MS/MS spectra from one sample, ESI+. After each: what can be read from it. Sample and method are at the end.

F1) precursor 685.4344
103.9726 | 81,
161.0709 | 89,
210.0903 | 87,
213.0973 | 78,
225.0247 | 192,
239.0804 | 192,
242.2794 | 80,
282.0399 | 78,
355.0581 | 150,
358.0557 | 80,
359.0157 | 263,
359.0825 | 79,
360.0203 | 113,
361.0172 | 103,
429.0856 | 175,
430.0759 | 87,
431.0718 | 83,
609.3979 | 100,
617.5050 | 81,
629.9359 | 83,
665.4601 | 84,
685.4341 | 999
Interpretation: Tentative composition C42H63NaO4P+. Another ion of the same compound would help confirm this. Observed at 7.4 min.

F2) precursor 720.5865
86.0576 | 79,
116.8829 | 62,
124.9724 | 74,
124.9880 | 76,
135.0507 | 72,
164.9059 | 79,
184.0512 | 999,
185.0553 | 77,
228.2041 | 55,
270.7787 | 78,
270.9488 | 55,
300.1429 | 57,
308.2600 | 87 "C19H34NO2+",
357.1216 | 63,
415.2028 | 57,
419.0234 | 58,
437.1946 | 112,
438.1902 | 113,
438.2429 | 76,
463.1876 | 56,
495.1236 | 56,
720.5887 | 141 "C40H83NO7P+ precursor"
Interpretation: Tentatively the lipid PC O-32:0 (C40H82NO7P, [M+H]+). Observed at 5.4 min.

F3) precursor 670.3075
98.9940 | 36,
133.0711 | 69,
329.0834 | 284,
352.9892 | 64,
385.1481 | 36,
407.1330 | 56 "C20H23O9+",
409.0551 | 127,
410.1437 | 38,
485.1023 | 75,
541.1496 | 278,
542.1596 | 117 "C24H30O14+•",
543.1487 | 70,
595.6493 | 44,
597.2183 | 517 "C28H37O14+ (loss of C4H11N)",
598.2211 | 208,
599.2280 | 77,
653.2820 | 999 "C32H45O14+ (loss of NH3)",
654.2846 | 279,
655.2805 | 148 "C31H45NO14+•",
667.5236 | 185,
668.5311 | 93,
668.5896 | 83
Interpretation: Tentative composition C32H48NO14+. Another ion of the same compound would help confirm this. Observed at 7.0 min.

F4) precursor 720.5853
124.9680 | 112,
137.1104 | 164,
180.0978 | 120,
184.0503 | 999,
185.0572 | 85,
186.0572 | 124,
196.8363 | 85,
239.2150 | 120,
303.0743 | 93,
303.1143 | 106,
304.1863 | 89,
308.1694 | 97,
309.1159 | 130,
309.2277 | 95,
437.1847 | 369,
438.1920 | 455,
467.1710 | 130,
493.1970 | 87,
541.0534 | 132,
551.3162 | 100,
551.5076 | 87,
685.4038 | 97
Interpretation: Tentative composition C40H83NO7P+. A better scan would help confirm this. Much of the strong signal is not assigned to this ion. Observed at 5.3 min.

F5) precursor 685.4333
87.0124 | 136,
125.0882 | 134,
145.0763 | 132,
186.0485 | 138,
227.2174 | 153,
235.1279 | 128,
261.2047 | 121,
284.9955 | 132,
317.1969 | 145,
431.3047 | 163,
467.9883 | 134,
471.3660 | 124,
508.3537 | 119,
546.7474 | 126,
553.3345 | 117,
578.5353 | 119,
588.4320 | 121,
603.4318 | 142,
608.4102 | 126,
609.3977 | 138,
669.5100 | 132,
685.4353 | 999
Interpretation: Tentative composition C42H63NaO4P+. Another ion of the same compound would help confirm this. Observed at 6.9 min.

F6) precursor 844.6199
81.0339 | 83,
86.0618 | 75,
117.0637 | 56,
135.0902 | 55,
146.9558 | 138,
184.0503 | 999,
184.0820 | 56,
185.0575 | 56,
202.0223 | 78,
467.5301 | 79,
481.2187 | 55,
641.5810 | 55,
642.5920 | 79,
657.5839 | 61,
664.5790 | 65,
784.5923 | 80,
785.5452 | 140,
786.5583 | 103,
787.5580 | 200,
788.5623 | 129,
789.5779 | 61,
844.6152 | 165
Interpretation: Mass differences fit C4H8 to 788.5623, C3H9N to 785.5452. By mass alone: 81.0339 C5H5O+. Observed at 6.9 min.

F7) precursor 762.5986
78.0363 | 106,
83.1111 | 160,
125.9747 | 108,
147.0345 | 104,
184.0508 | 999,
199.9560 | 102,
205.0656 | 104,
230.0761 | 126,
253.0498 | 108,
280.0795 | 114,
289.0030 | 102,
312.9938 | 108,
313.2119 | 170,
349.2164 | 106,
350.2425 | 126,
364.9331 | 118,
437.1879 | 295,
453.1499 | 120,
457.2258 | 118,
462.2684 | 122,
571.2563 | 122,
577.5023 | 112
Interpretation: Tentative composition C42H85NO8P+. Observed at 5.2 min.

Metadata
Organism: Homo sapiens
Acquired on: maXis
Material: mouth rinse
Method: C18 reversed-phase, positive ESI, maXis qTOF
Data set: Cross Sectional CF Sputum Samples
Accession: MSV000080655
